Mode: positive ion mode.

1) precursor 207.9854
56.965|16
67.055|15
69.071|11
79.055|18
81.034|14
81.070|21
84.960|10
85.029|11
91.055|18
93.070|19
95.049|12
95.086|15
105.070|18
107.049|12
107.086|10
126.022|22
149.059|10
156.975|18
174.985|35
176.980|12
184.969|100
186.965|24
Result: No confident formula. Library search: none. Retention 1.5 min.

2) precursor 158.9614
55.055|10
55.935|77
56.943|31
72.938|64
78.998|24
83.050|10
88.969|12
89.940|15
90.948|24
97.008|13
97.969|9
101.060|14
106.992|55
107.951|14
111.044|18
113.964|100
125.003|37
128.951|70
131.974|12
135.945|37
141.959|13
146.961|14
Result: Reads as inorganic or metal-containing ion. Confidence 0.80. Retention 1.5 min.

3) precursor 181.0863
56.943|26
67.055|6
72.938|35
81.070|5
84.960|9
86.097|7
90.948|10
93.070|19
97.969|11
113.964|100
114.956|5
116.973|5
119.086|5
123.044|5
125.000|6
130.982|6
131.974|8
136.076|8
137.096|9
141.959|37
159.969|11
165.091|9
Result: Best ion formula, uncertain: C10H13O3+. Much of the strong signal is not assigned to this ion. Retention 1.6 min.

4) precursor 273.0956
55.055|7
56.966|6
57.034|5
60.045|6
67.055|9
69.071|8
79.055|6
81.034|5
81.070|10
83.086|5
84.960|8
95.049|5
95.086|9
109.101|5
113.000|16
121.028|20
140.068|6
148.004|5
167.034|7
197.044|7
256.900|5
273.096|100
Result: By mass alone: 109.101 C8H13+, 95.086 C7H11+, 95.049 C6H7O+, 83.086 C6H11+, 81.070 C6H9+, 81.034 C5H5O+, 79.055 C6H7+, 69.071 C5H9+, 67.055 C5H7+, 60.045 C2H6NO+, 57.034 C3H5O+, 55.055 C4H7+. No confident formula. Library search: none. Retention 1.6 min.

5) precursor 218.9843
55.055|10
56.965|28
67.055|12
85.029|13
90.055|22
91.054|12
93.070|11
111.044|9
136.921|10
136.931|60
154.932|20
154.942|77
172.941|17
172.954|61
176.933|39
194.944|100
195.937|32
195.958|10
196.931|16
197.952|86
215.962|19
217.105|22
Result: Reads as inorganic or metal-containing ion. Confidence 0.80. Retention 1.6 min.

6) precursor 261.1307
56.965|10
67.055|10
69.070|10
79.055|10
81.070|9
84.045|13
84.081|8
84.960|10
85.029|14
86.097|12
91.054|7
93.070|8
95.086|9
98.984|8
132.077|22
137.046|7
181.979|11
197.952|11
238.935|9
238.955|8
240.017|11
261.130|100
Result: By mass alone: 95.086 C7H11+, 93.070 C7H9+, 91.054 C7H7+, 86.097 C5H12N+, 84.081 C5H10N+, 84.045 C4H6NO+, 81.070 C6H9+, 79.055 C6H7+, 69.070 C5H9+, 67.055 C5H7+. Possible markers: 91.054 (benzyl or tropylium), 86.097 (leucine or isoleucine immonium), 84.081 (lysine or pipecolate immonium). No confident formula. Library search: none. Retention 1.6 min.

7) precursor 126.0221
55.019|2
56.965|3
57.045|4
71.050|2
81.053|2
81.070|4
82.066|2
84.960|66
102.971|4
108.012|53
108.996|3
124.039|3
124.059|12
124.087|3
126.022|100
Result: The ion is C2H8NO3S+. Retention 1.6 min.

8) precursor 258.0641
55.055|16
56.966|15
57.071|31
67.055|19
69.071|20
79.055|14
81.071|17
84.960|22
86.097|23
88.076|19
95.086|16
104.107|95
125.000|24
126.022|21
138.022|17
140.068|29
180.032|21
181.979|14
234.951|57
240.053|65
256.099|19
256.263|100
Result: Losses from the precursor: C5H8O4 to 126.022. By mass alone: 104.107 C5H14NO+, 95.086 C7H11+, 88.076 C4H10NO+, 86.097 C5H12N+, 81.071 C6H9+, 79.055 C6H7+, 69.071 C5H9+, 67.055 C5H7+, 57.071 C4H9+, 55.055 C4H7+. Possible markers: 104.107 (choline). No confident formula. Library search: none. Retention 1.6 min.

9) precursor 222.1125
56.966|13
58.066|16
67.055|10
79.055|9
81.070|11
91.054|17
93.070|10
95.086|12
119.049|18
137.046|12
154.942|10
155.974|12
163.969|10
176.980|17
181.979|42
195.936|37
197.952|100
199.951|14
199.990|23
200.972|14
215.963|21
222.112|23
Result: The ion is C12H16NO3+. This scan alone may not settle the call. Much of the strong signal is not assigned to this ion. Retention 1.6 min.

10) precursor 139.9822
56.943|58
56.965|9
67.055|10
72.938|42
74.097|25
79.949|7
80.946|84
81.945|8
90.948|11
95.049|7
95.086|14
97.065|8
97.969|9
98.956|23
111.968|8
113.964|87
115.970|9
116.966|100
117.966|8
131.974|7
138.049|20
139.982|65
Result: Reads as inorganic or metal-containing ion. Confidence 0.80. Retention 1.6 min.

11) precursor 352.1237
60.045|28 (C2H6NO+)
67.055|12 (C5H7+)
70.066|22 (C4H8N+)
81.034|20 (C5H5O+)
84.045|36 (C4H6NO+)
85.029|12 (C4H5O2+)
95.050|21 (C6H7O+)
120.081|100 (C8H10N+)
121.029|56 (C7H5O2+)
123.044|13 (C7H7O2+)
126.022|27
130.050|13 (C5H8NO3+)
137.046|80 (C4H9O5+)
141.066|46
151.039|21 (C8H7O3+)
166.086|71 (C9H12NO2+ (loss of C4H10O8))
167.034|24 (C8H7O4+ (loss of C5H15NO6))
179.034|21 (C9H7O4+ (loss of C4H15NO6))
181.979|54
187.071|32
197.044|13
274.092|86 (C11H16NO7+ (loss of C2H6O3))
Result: Best ion formula, uncertain: C13H22NO10+. Confidence 0.69. Retention 1.6 min.
Possible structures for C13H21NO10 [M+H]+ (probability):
- N-Acetyl-9-O-acetylneuraminic acid, CC(=O)NC1C(O)CC(O)(C(=O)O)OC1C(O)C(O)COC(C)=O: 0.30
- CC(=O)NC1C(OC(C)=O)CC(O)(C(=O)O)OC1C(O)C(O)CO: 0.08
- 7-O-Acetyl-N-acetylneuraminic acid, CC(=O)NC1C(O)CC(O)(C(=O)O)OC1C(OC(C)=O)C(O)CO: 0.06
- CC(=O)NC1C(O)CC(O)(C(=O)O)OC1C(O)C(CO)OC(C)=O: 0.04
- CC(=O)NC1C(O)CC(OC(C)=O)(C(=O)O)OC1C(O)C(O)CO: 0.04
- not listed: 0.48

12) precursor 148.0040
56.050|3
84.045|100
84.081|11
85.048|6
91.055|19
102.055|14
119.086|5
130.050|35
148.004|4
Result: Best ion formula, uncertain: C2H7NNaO3S+. The call may need more than this one scan. Much of the strong signal is not assigned to this ion. Retention 1.6 min.

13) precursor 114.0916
55.019|5 (C3H3O+ (loss of C3H9N))
56.966|6
67.055|10 (C5H7+ (loss of CH5NO))
68.050|9 (C4H6N+ (loss of C2H6O))
69.034|23 (C4H5O+ (loss of C2H7N))
69.071|32 (C5H9+ (loss of CH3NO))
70.029|31 (C3H4NO+ (loss of C3H8))
70.066|58 (C4H8N+ (loss of C2H4O))
71.050|13 (C4H7O+ (loss of C2H5N))
72.045|5 (C3H6NO+ (loss of C3H6))
72.938|99
74.938|6
79.055|13 (C6H7+ (loss of H2O + NH3))
86.072|19
87.044|10
90.948|17
95.050|5
96.008|19
96.081|6 (C6H10N+ (loss of H2O))
97.065|11 (C6H9O+ (loss of NH3))
112.051|8
114.091|100 (C6H12NO+ precursor)
Result: Likely formula C6H11NO ([M+H]+, ion C6H12NO+). Confidence 0.82. Retention 1.6 min.
Possible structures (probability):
- Caprolactam, OC1=NCCCCC1 as [M+H]+: 0.27
- Aminocaproic acid, NCCCCCC(=O)O as [M+H-H2O]+: 0.04
- not listed: 0.69

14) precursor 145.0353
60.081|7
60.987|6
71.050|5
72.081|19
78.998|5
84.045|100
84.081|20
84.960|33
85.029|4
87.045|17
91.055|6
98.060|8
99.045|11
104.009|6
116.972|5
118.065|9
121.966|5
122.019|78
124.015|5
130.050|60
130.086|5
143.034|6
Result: No confident formula. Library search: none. Retention 1.7 min.

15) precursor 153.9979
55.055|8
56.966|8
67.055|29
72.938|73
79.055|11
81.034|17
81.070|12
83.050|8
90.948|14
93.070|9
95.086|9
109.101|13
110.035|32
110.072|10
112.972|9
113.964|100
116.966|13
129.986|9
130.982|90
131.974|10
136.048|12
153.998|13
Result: No confident formula. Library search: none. Retention 1.7 min.

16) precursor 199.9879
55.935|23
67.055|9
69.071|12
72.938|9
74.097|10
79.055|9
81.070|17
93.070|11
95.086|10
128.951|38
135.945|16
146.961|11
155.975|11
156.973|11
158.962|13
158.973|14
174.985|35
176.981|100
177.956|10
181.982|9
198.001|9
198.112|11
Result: Reads as inorganic or metal-containing ion. Confidence 0.80. Retention 1.7 min.

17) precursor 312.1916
55.055|12 (C4H7+)
57.071|20 (C4H9+)
60.056|52
67.055|15 (C5H7+)
69.071|14 (C5H9+)
71.086|13 (C5H11+)
79.055|12 (C6H7+)
81.070|18 (C6H9+)
83.086|10 (C6H11+)
84.045|16 (C4H6NO+)
91.055|34 (C7H7+)
95.061|18 (C5H7N2+)
95.086|17 (C7H11+)
109.102|12 (C8H13+)
110.072|62 (C5H8N3+)
137.046|15
149.024|12 (C8H5O3+ (loss of C7H21N3O))
181.980|12
221.165|18 (C13H21N2O+ (loss of C2H5NO3))
248.175|11 (C14H22N3O+ (loss of CH2O2 + H2O))
266.186|46
312.191|100 (C15H26N3O4+ precursor)
Result: Likely formula C15H25N3O4 ([M+H]+, ion C15H26N3O4+). Confidence 0.81. Retention 1.7 min.
Possible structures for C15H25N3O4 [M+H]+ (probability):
- O=C(CCCCCCCCO)NC(Cc1cnc[nH]1)C(=O)O (in silico): 0.07
- CCCCCCCC(O)C(=O)NC(Cc1cnc[nH]1)C(=O)O (in silico): 0.06
- not listed: 0.87

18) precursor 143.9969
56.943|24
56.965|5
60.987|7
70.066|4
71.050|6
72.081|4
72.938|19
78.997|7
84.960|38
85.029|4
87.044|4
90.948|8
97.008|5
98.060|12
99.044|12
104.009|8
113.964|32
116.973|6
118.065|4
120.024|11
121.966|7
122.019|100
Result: Reads as inorganic or metal-containing ion. This scan alone may not settle the call. Confidence 0.78. Retention 1.7 min.

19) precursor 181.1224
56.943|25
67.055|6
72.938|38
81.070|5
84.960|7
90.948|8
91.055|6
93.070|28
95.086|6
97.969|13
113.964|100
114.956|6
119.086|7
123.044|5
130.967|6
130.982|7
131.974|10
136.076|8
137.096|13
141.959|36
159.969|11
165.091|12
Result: Best ion formula, uncertain: C11H17O2+. The call may need more than this one scan. Much of the strong signal is not assigned to this ion. Retention 1.7 min.

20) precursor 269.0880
55.055|5 (C4H7+)
56.965|3
57.071|7 (C4H9+)
67.055|8 (C5H7+)
69.070|7 (C5H9+)
71.086|5
79.055|5 (C6H7+ (loss of C4H6N4O5))
81.070|11 (C6H9+ (loss of C4H4N4O5))
83.086|3
93.070|6 (C7H9+ (loss of C3H4N4O5))
95.086|10 (C7H11+ (loss of C3H2N4O5))
97.065|3
97.101|4
107.086|3
109.101|5 (C8H13+ (loss of C2N4O5))
136.062|11 (C4H10NO4+ (loss of C6H3N3O))
137.046|100 (C5H5N4O+ (*n1cnc2c(=O)nc[nH]c21))
138.050|5
153.041|5 (C5H5N4O2+ (loss of C5H8O3))
216.891|4
251.200|5
Result: Likely Inosine, O=c1nc[nH]c2c1ncn2C1OC(CO)C(O)C1O (C10H12N4O5, [M+H]+). Confidence 0.73. Retention 1.7 min.
Possible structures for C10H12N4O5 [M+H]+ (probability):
- Inosine, O=c1nc[nH]c2c1ncn2C1OC(CO)C(O)C1O: 0.73
- Allopurinol riboside, OCC1OC(n2ncc3c(O)ncnc32)C(O)C1O: 0.06
- not listed: 0.21

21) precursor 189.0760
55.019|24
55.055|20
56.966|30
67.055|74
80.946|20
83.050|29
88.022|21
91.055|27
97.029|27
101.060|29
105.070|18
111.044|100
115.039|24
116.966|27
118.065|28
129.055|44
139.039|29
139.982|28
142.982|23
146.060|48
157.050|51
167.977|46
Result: Losses from the precursor: CH4O to 157.050, C2H4O2 to 129.055. By mass alone: 118.065 C8H8N+, 115.039 C5H7O3+, 111.044 C6H7O2+, 101.060 C5H9O2+, 97.029 C5H5O2+, 83.050 C5H7O+, 67.055 C5H7+, 55.055 C4H7+, 55.019 C3H3O+. No confident formula. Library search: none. Retention 1.7 min.

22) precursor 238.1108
55.055|10 (C4H7+ (loss of C5H13NO4S))
55.935|13
57.071|8 (C4H9+ (loss of C5H11NO4S))
67.055|16 (C5H7+ (loss of C4H13NO4S))
69.070|19 (C5H9+ (loss of C4H11NO4S))
72.045|8 (C3H6NO+ (loss of C6H14O3S))
81.070|13 (C6H9+ (loss of C3H11NO4S))
82.066|7 (C5H8N+ (loss of C4H12O4S))
91.055|7 (C7H7+ (loss of C2H13NO4S))
93.070|7 (C7H9+ (loss of C2H11NO4S))
95.086|25 (C7H11+ (loss of C2H9NO4S))
108.012|10 (C2H6NO2S+ (loss of C7H14O2))
126.022|29 (C2H8NO3S+ (loss of C7H12O))
137.046|12
152.038|7 (C4H10NO3S+ (loss of C5H10O))
164.037|15 (C5H10NO3S+ (loss of C4H10O))
183.912|9
190.123|18
213.922|13
215.912|10
220.101|16 (C9H18NO3S+ (loss of H2O))
238.111|100 (C9H20NO4S+ precursor)
Result: Best ion formula, uncertain: C9H20NO4S+. The call may need more than this one scan. Confidence 0.79. Retention 1.7 min.

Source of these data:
Sample origin: Mus musculus
Instrument: Q Exactive
Method: C8 column, positive mode, Q Exactive
Latitude and longitude as deposited: 35.19 N, 97.44 W
Material: heart slices
Extract: methanol-water (1:1)
Data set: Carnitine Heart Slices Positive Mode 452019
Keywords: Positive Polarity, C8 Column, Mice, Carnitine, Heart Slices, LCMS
